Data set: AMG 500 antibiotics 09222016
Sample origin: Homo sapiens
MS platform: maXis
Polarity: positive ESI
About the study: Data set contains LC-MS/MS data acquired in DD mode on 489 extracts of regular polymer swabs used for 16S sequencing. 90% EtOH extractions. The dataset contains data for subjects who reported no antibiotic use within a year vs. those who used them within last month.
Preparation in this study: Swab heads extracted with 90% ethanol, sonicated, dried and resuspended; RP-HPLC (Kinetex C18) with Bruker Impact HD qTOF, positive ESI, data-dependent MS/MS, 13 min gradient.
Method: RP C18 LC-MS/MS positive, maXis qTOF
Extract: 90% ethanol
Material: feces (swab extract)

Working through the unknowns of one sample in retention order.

add_spectrum(id="F1", rt_sec=168, precursor_mz=673.3990, data={79.057: 4.1, 89.059: (32.5, "C4H9O2+"), 115.074: (5.0, "C6H11O2+"), 118.093: 3.9, 123.081: (6.7, "C8H11O+"), 126.101: 3.9, 129.070: (8.0, "C10H9+"), 133.086: (27.7, "C6H13O3+"), 159.118: 5.3, 167.085: 3.9, 168.117: 4.9, 177.111: 16.1, 179.068: 3.9, 183.134: 4.3, 197.116: 4.3, 199.132: (6.5, "C11H19O3+"), 215.128: (100.0, "C11H19O4+"), 216.131: 10.6, 221.139: (7.2, "C10H21O5+"), 227.075: 3.9, 259.154: (4.2, "C13H23O5+"), 289.174: 4.6, 303.183: 8.7, 347.160: 4.2, 347.206: (6.5, "C17H31O7+"), 373.224: 4.1, 391.234: (6.1, "C19H35O8+"), 415.177: 7.7, 417.237: 9.2, 475.211: 3.9, 477.252: (6.4, "C19H41O13+ loss of C12H20O2"), 537.273: (8.7, "C21H45O15+ loss of C10H16"), 573.357: 9.1, 617.212: 4.5, 655.387: (12.8, "C31H59O14+ loss of H2O"), 671.334: 4.7})
Assignment: Ion formula probably C31H61O15+. Estimated probability 0.55.
Candidates for C31H60O15 [M+H]+, with the chance of each: C#CCOCCOCCOCCOCCOCCOCCOCCOCCOCCOCCOCCOCCOCCOCCO 0.14; other 0.86

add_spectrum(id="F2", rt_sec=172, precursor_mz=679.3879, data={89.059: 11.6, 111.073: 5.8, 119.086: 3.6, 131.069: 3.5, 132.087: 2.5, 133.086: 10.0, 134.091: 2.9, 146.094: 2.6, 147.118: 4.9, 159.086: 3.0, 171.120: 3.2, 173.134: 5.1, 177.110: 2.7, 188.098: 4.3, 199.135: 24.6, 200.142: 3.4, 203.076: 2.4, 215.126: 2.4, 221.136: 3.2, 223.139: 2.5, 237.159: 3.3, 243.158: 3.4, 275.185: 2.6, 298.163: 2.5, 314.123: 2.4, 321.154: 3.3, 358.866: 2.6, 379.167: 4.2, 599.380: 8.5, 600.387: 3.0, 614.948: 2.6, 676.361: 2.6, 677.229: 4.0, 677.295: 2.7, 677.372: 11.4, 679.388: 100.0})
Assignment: By mass alone: 133.086 C6H13O3+, 119.086 C9H11+, 89.059 C4H9O2+. Often a marker: 133.086 (polyethylene glycol unit), 89.059 (polyethylene glycol unit); isomers are possible. No confident formula. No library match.

add_spectrum(id="F3", rt_sec=177, precursor_mz=244.1914, data={83.082: 3.1, 84.053: 4.4, 86.095: 5.5, 95.086: 3.4, 97.063: 3.0, 97.100: 5.5, 107.087: 4.4, 110.096: (6.7, "C7H12N+ loss of C6H14O3"), 122.104: 4.5, 125.096: (4.1, "C8H13O+ loss of C5H13NO2"), 129.107: 4.4, 154.095: 6.7, 159.005: 4.1, 163.147: 7.1, 164.152: 6.0, 180.176: 16.1, 181.154: 6.8, 181.176: 4.0, 183.156: 4.7, 198.100: 4.9, 198.185: (12.9, "C12H24NO+ loss of CH2O2"), 226.078: 5.1, 226.181: (100.0, "C13H24NO2+ loss of H2O"), 227.174: 10.3})
Assignment: Likely N-Undecanoylglycine, CCCCCCCCCCC(=O)NCC(=O)O or a close isomer (C13H25NO3, [M+H]+). Estimated probability 0.77.
Candidates for C13H25NO3 [M+H]+, with the chance of each: N-Undecanoylglycine, CCCCCCCCCCC(=O)NCC(=O)O 0.77; other 0.23

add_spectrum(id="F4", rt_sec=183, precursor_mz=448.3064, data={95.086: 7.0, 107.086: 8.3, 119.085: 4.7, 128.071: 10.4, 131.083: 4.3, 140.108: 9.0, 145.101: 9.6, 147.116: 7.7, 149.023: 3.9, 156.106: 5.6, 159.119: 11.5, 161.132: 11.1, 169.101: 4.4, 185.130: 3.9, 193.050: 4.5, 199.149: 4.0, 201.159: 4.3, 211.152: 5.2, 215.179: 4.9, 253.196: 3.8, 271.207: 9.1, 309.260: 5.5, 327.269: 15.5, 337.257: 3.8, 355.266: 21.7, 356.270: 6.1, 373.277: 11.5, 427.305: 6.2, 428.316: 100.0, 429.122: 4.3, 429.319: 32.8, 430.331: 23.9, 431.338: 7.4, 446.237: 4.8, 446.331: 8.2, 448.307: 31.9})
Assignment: By mass alone: 161.132 C12H17+, 145.101 C11H13+, 140.108 C8H14NO+, 107.086 C8H11+, 95.086 C7H11+. No confident formula. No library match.

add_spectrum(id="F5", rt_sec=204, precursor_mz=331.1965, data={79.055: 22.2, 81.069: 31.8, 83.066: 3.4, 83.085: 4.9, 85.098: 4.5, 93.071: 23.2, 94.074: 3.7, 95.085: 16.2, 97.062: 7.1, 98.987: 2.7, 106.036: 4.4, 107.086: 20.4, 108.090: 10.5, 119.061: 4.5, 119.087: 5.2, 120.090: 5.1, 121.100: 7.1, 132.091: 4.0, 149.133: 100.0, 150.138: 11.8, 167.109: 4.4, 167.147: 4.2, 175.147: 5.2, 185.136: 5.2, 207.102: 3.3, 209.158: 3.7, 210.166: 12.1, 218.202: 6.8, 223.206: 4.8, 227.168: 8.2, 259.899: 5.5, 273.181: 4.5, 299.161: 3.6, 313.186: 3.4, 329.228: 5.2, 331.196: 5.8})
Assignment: By mass alone: 149.133 C11H17+, 107.086 C8H11+, 93.071 C7H9+, 79.055 C6H7+. No confident formula. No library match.

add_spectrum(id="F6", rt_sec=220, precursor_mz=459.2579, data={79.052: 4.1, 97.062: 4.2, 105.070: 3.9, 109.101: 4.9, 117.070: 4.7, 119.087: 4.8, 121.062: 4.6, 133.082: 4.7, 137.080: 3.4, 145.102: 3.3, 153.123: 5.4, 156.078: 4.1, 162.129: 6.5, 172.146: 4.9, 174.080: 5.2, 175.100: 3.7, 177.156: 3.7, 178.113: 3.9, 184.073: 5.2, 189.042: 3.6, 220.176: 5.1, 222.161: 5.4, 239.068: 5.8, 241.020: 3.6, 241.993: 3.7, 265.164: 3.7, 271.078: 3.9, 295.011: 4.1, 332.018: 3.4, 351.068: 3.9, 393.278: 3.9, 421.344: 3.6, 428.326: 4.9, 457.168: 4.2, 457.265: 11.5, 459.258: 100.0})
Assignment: By mass alone: 117.070 C9H9+, 109.101 C8H13+, 105.070 C8H9+. No confident formula. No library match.

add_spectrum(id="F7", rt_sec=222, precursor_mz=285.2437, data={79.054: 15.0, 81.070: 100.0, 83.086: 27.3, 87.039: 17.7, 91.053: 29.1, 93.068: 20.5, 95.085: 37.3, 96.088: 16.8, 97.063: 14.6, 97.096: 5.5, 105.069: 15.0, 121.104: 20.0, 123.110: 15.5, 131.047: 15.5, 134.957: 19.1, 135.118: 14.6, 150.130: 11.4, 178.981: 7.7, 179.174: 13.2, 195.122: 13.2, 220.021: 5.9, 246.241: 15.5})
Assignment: Composition C17H33O3+; not identified further.

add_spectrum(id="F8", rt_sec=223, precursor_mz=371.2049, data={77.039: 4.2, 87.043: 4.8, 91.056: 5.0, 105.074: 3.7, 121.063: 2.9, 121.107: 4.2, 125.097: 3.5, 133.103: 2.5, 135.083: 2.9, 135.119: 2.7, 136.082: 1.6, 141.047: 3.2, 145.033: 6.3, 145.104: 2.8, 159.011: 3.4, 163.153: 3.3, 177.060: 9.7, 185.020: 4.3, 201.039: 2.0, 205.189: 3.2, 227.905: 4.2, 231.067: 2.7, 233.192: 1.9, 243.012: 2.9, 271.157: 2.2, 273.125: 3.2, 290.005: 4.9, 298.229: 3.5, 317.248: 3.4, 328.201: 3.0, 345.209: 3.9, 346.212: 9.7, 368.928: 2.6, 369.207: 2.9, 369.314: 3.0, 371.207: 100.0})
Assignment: By mass alone: 125.097 C8H13O+, 87.043 C4H7O2+, 77.039 C6H5+. No confident formula. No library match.
